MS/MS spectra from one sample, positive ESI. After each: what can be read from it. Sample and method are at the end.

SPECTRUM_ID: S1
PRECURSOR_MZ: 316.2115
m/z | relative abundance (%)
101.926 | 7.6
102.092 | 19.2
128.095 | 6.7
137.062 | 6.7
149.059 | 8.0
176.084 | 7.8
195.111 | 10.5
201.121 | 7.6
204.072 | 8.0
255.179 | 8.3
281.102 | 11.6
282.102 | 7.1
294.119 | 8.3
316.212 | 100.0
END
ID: Ion formula probably C16H30NO5+. This scan alone may not settle the call. tR 2.2 min.

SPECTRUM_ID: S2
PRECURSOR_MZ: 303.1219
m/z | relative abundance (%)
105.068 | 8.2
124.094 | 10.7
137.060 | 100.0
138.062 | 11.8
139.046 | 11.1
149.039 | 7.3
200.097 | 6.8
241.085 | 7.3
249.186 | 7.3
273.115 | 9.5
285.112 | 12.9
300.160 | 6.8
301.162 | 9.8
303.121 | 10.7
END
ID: Ion formula probably C17H19O5+. (p = 0.57). tR 2.2 min.
Annotated peaks: 137.060: C8H9O2+ | 241.085: C15H13O3+ (C2H6O2 lost) | 273.115: C16H17O4+ (CH2O lost) | 285.112: C17H17O4+ (H2O lost) | 303.121: precursor

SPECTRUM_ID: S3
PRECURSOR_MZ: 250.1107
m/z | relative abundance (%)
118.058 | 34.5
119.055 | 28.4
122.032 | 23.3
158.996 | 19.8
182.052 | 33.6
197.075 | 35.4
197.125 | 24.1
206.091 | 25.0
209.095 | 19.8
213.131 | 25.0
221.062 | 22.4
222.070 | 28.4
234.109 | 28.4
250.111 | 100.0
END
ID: Ion formula probably C10H20NO4S+. This scan alone may not settle the call. Much of the strong signal is not assigned to this ion. tR 2.2 min.

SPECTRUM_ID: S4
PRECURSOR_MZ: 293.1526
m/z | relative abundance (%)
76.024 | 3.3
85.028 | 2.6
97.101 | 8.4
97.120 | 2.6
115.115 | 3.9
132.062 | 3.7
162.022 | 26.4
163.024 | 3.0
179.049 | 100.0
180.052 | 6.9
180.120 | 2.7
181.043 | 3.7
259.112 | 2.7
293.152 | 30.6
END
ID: [M+H]+ of C12H24N2O4S; probably S-(1-hydroxy-3-methylhexan-3-yl)-cysteinylglycine, CCCC(C)(CCO)SCC(N)C(=O)NCC(=O)O or a near isomer. (p = 0.71). tR 2.2 min.
Ranked candidates for C12H24N2O4S [M+H]+: S-(1-hydroxy-3-methylhexan-3-yl)-cysteinylglycine, CCCC(C)(CCO)SCC(N)C(=O)NCC(=O)O: 71% | not listed: 29%
Annotated peaks: 97.101: C7H13+ | 162.022: C5H8NO3S+ | 179.049: C5H11N2O3S+ | 293.152: precursor

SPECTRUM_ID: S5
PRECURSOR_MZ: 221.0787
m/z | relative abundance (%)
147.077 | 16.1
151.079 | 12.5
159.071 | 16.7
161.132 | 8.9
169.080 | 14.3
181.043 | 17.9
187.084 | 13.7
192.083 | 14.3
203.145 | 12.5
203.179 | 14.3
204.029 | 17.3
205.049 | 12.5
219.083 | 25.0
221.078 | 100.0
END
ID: Ion formula probably C10H14NaO4+. Another ion of the same compound would help confirm this. tR 2.2 min.

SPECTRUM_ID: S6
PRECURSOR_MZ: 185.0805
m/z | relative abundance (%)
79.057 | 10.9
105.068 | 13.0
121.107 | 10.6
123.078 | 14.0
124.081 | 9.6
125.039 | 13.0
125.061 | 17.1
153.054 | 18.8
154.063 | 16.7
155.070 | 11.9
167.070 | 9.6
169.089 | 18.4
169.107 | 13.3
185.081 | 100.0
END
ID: Ion C9H13O4+, likely [M+H]+ of C9H12O4; structure open. tR 2.3 min.

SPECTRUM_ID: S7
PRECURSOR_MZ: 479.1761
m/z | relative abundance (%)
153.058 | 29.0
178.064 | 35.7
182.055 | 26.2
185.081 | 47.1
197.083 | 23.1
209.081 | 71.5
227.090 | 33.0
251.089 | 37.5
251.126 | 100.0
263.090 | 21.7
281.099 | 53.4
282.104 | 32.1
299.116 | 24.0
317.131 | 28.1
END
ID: [M+H]+ of C20H30O13; a weak lead is Kelampayoside A, COc1cc(OC2OC(COC3OCC(O)(CO)C3O)C(O)C(O)C2O)cc(OC)c1OC or something close to it. (p = 0.57). tR 2.3 min.
Ranked candidates for C20H30O13 [M+H]+: Kelampayoside A, COc1cc(OC2OC(COC3OCC(O)(CO)C3O)C(O)C(O)C2O)cc(OC)c1OC: 13% | COc1cc(OC2OC(COC3OCC(O)C(O)C3O)C(O)C(O)C2O)cc(OC)c1OC: 4% | not listed: 83%
Annotated peaks: 185.081: C9H13O4+ | 197.083: C10H13O4+ | 209.081: C11H13O4+ | 227.090: C11H15O5+ | 251.089: C13H15O5+ | 251.126: C14H19O4+ | 263.090: C14H15O5+ | 299.116: C14H19O7+

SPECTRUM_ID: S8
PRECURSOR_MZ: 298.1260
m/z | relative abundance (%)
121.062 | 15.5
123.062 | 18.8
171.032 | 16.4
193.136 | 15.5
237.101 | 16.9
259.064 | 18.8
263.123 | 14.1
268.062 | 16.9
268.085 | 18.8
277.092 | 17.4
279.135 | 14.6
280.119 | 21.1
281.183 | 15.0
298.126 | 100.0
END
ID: Composition C12H21NNaO6+; not identified further. Another ion of the same compound would help confirm this. tR 2.3 min.

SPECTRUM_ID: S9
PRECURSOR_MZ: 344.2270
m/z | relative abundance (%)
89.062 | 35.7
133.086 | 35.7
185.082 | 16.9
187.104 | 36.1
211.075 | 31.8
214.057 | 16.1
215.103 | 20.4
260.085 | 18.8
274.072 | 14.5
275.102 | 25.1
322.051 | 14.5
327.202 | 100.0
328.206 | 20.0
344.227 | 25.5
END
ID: Composition C14H34NO8+; not identified further. This scan alone may not settle the call. Much of the strong signal is not assigned to this ion. tR 2.3 min.

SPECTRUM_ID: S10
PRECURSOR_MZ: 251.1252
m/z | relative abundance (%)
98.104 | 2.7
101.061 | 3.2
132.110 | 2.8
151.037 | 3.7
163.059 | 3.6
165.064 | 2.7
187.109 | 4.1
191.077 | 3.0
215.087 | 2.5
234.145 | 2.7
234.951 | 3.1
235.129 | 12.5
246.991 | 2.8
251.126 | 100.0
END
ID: Ion formula probably C12H20NaO4+. This scan alone may not settle the call. tR 2.3 min.

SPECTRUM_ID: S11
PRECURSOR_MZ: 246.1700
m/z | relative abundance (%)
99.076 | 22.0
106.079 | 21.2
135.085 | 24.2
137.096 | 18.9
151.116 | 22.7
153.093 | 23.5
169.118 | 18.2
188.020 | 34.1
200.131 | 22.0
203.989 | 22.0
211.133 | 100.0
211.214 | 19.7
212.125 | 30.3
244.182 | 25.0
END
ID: Ion formula probably C12H24NO4+. Much of the strong signal is not assigned to this ion. tR 2.3 min.

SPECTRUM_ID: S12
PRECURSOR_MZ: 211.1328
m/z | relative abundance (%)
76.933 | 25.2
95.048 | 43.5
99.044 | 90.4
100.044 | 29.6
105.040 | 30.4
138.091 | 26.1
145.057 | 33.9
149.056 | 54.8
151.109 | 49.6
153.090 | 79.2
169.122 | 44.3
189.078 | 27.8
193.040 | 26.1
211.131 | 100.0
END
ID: Composition C12H19O3+; not identified further. Much of the strong signal is not assigned to this ion. tR 2.4 min.

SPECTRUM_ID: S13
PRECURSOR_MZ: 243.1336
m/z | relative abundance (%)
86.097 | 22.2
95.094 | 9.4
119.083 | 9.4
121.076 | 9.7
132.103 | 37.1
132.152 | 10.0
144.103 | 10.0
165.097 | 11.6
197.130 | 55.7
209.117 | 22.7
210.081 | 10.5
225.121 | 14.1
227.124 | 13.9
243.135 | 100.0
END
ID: Ion formula probably C11H19N2O4+. Likely class: Carboxylic acids and derivatives. (p = 0.78). tR 2.4 min.
Ranked candidates for C11H18N2O4 [M+H]+: Pyroglutamylleucine, CC(C)CC(NC(=O)C1CCC(=O)N1)C(=O)O: 38% | PyroglutamylIsoleucine, CCC(C)C(NC(=O)C1CCC(=O)N1)C(=O)O: 7% | not listed: 55%
Annotated peaks: 86.097: C5H12N+ | 119.083: C4H11N2O2+ | 121.076: C7H9N2+ | 132.103: C6H14NO2+ | 144.103: C7H14NO2+ (C4H5NO2 lost) | 197.130: C10H17N2O2+ (CH2O2 lost) | 243.135: precursor

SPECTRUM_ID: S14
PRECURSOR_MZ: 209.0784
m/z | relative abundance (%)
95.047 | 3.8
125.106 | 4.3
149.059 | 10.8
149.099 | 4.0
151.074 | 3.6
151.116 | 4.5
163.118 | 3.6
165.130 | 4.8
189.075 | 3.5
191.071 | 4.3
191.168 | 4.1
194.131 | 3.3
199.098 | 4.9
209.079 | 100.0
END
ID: Ion formula probably C9H14NaO4+. This scan alone may not settle the call. tR 2.4 min.

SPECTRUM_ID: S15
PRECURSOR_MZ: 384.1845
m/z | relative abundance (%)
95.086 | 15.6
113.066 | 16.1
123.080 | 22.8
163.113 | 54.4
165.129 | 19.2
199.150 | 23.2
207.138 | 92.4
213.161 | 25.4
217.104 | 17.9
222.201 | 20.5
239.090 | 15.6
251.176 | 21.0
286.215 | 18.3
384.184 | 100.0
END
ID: By mass alone: 165.129 C11H17O+. Formula: undetermined. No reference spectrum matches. tR 2.4 min.

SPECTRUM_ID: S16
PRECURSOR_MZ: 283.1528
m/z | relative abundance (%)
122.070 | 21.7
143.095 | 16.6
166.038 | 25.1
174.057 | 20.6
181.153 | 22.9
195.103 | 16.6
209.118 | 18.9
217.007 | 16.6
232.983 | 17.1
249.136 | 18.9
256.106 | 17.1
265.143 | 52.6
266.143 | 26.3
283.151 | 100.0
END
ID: Ion formula probably C15H23O5+. This scan alone may not settle the call. Much of the strong signal is not assigned to this ion. tR 2.4 min.

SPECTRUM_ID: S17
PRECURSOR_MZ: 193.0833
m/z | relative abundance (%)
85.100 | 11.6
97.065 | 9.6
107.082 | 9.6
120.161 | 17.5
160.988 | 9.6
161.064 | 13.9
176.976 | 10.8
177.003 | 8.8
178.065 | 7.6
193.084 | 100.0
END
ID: Ion formula probably C9H14NaO3+. This scan alone may not settle the call. tR 2.4 min.

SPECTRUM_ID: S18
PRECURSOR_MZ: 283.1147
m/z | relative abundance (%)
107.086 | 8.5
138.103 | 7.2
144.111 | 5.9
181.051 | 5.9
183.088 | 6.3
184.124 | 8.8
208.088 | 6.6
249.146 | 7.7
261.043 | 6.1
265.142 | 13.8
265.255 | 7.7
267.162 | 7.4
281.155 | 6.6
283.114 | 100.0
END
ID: By mass alone: 107.086 C8H11+. Formula: undetermined. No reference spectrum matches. tR 2.4 min.

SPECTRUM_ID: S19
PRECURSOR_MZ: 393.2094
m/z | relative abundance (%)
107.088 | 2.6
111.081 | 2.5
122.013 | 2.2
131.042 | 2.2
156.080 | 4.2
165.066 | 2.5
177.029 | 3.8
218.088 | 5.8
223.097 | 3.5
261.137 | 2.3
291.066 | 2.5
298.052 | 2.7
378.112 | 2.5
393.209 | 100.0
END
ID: Composition C16H34NaO9+; not identified further. Another ion of the same compound would help confirm this. tR 2.5 min.

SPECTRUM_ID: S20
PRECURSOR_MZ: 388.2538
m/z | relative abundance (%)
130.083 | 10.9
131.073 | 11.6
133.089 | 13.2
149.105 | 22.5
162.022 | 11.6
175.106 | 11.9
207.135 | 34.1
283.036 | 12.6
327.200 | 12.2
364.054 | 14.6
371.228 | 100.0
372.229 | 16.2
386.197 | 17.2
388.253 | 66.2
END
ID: Composition C16H38NO9+; not identified further. This scan alone may not settle the call. (p = 0.97). tR 2.5 min.
Annotated peaks: 327.200: C14H31O8+ (C2H7NO lost) | 371.228: C16H35O9+ (NH3 lost) | 388.253: precursor

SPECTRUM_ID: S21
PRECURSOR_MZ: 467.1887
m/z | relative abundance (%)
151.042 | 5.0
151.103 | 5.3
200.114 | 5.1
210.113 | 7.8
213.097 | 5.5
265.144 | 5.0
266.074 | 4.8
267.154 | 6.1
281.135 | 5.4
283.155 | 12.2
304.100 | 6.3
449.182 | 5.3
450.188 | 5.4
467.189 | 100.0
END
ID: Ion formula probably C21H32NaO10+. Another ion of the same compound would help confirm this. (p = 0.78). tR 2.5 min.
Annotated peaks: 213.097: C7H17O7+ | 267.154: C13H24NaO4+ | 281.135: C13H22NaO5+ | 283.155: C15H23O5+ | 449.182: C21H30NaO9+ (H2O lost) | 467.189: precursor

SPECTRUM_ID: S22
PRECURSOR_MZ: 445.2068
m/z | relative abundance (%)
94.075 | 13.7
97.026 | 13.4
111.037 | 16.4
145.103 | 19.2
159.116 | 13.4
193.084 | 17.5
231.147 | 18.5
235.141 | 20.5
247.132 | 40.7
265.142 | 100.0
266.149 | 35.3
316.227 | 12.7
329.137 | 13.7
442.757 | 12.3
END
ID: Ion formula probably C21H33O10+. (p = 0.54). tR 2.6 min.
Annotated peaks: 145.103: C11H13+ | 159.116: C12H15+ | 193.084: C11H13O3+ | 247.132: C15H19O3+ | 265.142: C15H21O4+ | 329.137: C19H21O5+

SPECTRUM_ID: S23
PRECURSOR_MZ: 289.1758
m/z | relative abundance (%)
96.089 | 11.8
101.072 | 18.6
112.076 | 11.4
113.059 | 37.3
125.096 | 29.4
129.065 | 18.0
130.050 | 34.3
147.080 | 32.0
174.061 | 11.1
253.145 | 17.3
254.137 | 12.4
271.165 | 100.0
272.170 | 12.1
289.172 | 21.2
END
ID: Ion formula probably C13H25N2O5+. (p = 0.64). tR 2.6 min.
Ranked candidates for C13H24N2O5 [M+H]+: CCCCC(C)(O)CC(=O)NC(CCC(N)=O)C(=O)O: 6% | 5-amino-2-(3-hydroxyoctanoylamino)-5-oxopentanoic acid, CCCCCC(O)CC(=O)NC(CCC(N)=O)C(=O)O (in silico): 5% | NC(=O)CCC(NC(=O)CCCCCCCO)C(=O)O (in silico): 3% | not listed: 86%
Annotated peaks: 101.072: C4H9N2O+ | 112.076: C6H10NO+ | 113.059: C6H9O2+ | 125.096: C8H13O+ | 129.065: C5H9N2O2+ | 130.050: C5H8NO3+ | 147.080: C10H11O+ | 254.137: C13H20NO4+ (H2O + NH3 lost) | 271.165: C13H23N2O4+ (H2O lost)

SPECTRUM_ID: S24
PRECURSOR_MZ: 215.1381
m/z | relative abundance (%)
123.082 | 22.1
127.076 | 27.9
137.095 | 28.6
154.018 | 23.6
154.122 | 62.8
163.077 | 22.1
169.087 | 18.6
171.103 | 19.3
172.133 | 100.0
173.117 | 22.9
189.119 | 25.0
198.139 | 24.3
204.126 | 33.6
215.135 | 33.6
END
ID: Ion formula probably C10H19N2O3+. (p = 0.66). tR 2.6 min.
Annotated peaks: 127.076: C7H11O2+ (C3H8N2O lost) | 137.095: C9H13O+ (CH6N2O2 lost) | 154.122: C9H16NO+ (CH3NO2 lost) | 169.087: C9H13O3+ (CH6N2 lost) | 171.103: C9H15O3+ (CH4N2 lost) | 172.133: C9H18NO2+ (HNCO lost) | 173.117: C9H17O3+ (CH2N2 lost)

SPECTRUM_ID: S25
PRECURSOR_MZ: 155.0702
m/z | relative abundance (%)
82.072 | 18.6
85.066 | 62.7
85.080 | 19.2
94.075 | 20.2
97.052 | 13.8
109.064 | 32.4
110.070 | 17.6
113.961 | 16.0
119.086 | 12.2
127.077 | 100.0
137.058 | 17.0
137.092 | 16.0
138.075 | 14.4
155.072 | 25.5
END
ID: Ion C8H11O3+, likely [M+H]+ of C8H10O3; structure open. (p = 0.73). tR 2.6 min.
Ranked candidates for C8H10O3 [M+H]+: 5-(2-ethyloxiran-2-yl)-3H-furan-2-one, CCC1(C2=CCC(=O)O2)CO1: 5% | 2-oxo-3-prop-1-en-2-yloxolane-3-carbaldehyde, C=C(C)C1(C=O)CCOC1=O: 5% | 3-but-1-en-2-yloxolane-2,5-dione, C=C(CC)C1CC(=O)OC1=O: 4% | not listed: 86%
Annotated peaks: 85.066: C5H9O+ (C3H2O2 lost) | 109.064: C7H9O+ (CH2O2 lost) | 127.077: C7H11O2+ (CO lost)

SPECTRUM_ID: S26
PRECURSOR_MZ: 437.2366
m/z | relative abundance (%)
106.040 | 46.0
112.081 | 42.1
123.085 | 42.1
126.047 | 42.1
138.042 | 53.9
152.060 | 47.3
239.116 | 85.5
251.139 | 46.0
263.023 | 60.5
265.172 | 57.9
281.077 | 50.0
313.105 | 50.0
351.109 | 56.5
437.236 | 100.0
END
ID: Ion formula probably C18H38NaO10+. Another ion of the same compound would help confirm this. Much of the strong signal is not assigned to this ion. tR 2.6 min.

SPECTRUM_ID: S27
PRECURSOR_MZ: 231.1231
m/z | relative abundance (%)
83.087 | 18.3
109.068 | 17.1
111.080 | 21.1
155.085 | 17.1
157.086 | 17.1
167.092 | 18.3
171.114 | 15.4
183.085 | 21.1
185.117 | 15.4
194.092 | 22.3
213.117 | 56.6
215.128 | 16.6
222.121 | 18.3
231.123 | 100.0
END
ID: Ion formula probably C11H19O5+. This scan alone may not settle the call. tR 2.6 min.

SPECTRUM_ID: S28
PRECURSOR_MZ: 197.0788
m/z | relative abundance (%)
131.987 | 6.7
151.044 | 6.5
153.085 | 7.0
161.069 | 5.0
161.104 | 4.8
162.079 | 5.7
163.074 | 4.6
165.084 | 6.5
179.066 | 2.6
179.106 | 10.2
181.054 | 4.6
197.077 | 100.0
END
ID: Composition C8H14NaO4+; not identified further. Another ion of the same compound would help confirm this. tR 2.7 min.

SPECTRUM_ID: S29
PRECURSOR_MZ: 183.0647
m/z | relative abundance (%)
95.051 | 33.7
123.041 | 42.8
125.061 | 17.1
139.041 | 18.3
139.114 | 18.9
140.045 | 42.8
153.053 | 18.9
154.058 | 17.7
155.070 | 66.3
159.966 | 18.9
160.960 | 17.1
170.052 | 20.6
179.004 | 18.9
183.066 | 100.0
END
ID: Ion C9H11O4+, likely [M+H]+ of C9H10O4; structure open. tR 2.7 min.

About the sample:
Organism: Homo sapiens
MS platform: maXis
Clinical group: healthy
Time: Week 8
Material: skin swab, armpit
Method: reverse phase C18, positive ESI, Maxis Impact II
Data set: Lululemon clothes study
